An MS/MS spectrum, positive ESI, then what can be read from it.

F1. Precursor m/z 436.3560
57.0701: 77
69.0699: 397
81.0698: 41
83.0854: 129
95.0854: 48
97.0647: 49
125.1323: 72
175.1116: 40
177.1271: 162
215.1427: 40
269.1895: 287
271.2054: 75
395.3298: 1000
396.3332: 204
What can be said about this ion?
Ion formula probably C30H46NO+. Another ion of the same compound would help confirm this. tR 10.1 min.
Annotated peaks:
  m/z 57.0701 C4H9+
  m/z 69.0699 C5H9+
  m/z 81.0698 C6H9+
  m/z 83.0854 C6H11+
  m/z 95.0854 C7H11+
  m/z 97.0647 C6H9O+
  m/z 125.1323 C9H17+
  m/z 175.1116 C12H15O+
  m/z 177.1271 C12H17O+
  m/z 215.1427 C15H19O+
  m/z 269.1895 C19H25O+
  m/z 271.2054 C19H27O+
  m/z 395.3298 C28H43O+ loss of C2H3N

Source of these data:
Sample origin: Alternaria
Acquired on: Q Exactive
Preparation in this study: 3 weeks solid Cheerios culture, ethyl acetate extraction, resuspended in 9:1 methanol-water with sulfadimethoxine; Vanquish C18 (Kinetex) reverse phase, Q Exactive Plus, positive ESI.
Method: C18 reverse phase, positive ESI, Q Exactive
Material: fungal culture extract
Time: 3 weeks
Extract: ethyl acetate
Project: Chemical and Genetic Fungal Diversity
MassIVE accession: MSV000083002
